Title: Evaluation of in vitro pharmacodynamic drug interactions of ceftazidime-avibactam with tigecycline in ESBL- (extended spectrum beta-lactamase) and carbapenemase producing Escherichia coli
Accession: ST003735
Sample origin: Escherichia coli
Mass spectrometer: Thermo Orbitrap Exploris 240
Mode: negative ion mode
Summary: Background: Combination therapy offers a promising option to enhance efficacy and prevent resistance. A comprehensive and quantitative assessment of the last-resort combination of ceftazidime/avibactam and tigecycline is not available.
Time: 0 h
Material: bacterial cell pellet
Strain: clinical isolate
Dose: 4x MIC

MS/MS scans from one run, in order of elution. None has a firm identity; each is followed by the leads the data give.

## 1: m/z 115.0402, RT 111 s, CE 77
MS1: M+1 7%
115.041 -- 100 [precursor] | 73.041 -- 71 | 71.050 -- 62 [C4H7O-] | 59.014 -- 42 [C2H3O2-]
C5H7O3-; most likely C5H8O3 as [M-H]-. No structure assigned. Estimated probability 0.96.
Possible structures for C5H8O3 [M-H]- (probability): 5-oxopentanoate, O=CCCCC(=O)O, p=0.12 | 4-hydroxypent-3-enoic acid, CC(O)=CCC(=O)O, p=0.05 | something else, p=0.83

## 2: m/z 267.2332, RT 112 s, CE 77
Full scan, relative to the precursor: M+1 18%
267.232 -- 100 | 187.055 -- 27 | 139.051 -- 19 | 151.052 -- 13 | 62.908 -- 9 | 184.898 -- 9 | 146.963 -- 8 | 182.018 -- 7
Ion formula probably C17H31O2-. This scan alone may not settle the call.

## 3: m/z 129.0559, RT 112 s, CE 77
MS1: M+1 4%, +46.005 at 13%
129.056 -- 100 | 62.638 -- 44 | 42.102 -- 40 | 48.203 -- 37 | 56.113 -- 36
Composition C6H9O3-; not identified further. This scan alone may not settle the call.

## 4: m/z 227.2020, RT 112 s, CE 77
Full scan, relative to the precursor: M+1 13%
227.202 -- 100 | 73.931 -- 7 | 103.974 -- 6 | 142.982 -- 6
Composition C14H27O2-; not identified further. May be an in-source fragment.

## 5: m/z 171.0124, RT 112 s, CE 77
171.012 -- 100 [precursor] | 79.957 -- 47 | 107.050 -- 6 [C7H7O-] | 105.967 -- 5
Tentatively p-Toluenesulfonic acid, Cc1ccc(S(=O)(=O)O)cc1 or a related isomer (C7H8O3S, [M-H]-). Estimated probability 0.52. The spectrum may be mixed.
Possible structures for C7H8O3S [M-H]- (probability): p-Toluenesulfonic acid, Cc1ccc(S(=O)(=O)O)cc1, p=0.48 | 2-Methylbenzenesulfonic acid, Cc1ccccc1S(=O)(=O)O, p=0.09 | Phenylmethanesulfonic acid, O=S(=O)(O)Cc1ccccc1, p=0.05 | something else, p=0.38

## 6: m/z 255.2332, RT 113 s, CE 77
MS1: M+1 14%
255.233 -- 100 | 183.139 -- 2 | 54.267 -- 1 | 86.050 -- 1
Composition C16H31O2-; not identified further. This scan alone may not settle the call.

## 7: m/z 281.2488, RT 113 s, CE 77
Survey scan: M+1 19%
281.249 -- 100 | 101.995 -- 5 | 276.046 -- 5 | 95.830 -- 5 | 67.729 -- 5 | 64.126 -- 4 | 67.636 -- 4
Composition C18H33O2-; not identified further. This scan alone may not settle the call.

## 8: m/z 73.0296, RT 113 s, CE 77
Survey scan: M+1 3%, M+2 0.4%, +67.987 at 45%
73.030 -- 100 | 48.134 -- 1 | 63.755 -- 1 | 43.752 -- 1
Composition C3H5O2-; not identified further. This scan alone may not settle the call.

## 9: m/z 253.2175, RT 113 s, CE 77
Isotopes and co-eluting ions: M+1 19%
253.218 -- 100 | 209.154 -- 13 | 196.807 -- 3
Composition C16H29O2-; not identified further. This scan alone may not settle the call.

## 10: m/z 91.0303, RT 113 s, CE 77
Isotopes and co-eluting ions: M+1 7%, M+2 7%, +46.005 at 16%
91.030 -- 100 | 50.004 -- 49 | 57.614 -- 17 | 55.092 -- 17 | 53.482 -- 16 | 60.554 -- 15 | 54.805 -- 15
Composition C5H3N2-; not identified further. This scan alone may not settle the call.

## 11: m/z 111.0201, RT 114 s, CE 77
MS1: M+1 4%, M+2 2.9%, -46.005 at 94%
41.999 -- 100 [CNO-] | 111.020 -- 65 [precursor]
Composition C4H3N2O2-; not identified further. This scan alone may not settle the call. Estimated probability 0.98.

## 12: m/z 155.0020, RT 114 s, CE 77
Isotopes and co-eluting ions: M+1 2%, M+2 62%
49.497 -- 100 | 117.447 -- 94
Ion formula probably C3H7O5S-. This scan alone may not settle the call. Some main peaks are unassigned, so the spectrum may be mixed.

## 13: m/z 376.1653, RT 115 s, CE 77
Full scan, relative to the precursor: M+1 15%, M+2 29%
340.189 -- 100 [C16H26N3O5-] | 116.072 -- 52 [C5H10NO2-] | 56.847 -- 35 | 297.719 -- 32
C16H27ClN3O5-; most likely C16H27N3O5 as [M+Cl]-. No structure assigned. Another ion of the same compound would help confirm this. Estimated probability 0.88.

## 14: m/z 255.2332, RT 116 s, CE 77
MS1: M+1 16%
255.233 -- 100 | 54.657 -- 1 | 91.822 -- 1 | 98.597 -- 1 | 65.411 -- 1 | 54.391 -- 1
Composition C16H31O2-; not identified further. This scan alone may not settle the call.

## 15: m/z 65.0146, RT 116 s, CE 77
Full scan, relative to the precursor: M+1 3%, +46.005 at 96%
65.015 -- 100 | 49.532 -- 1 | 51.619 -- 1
Composition C3HN2-; not identified further. This scan alone may not settle the call.
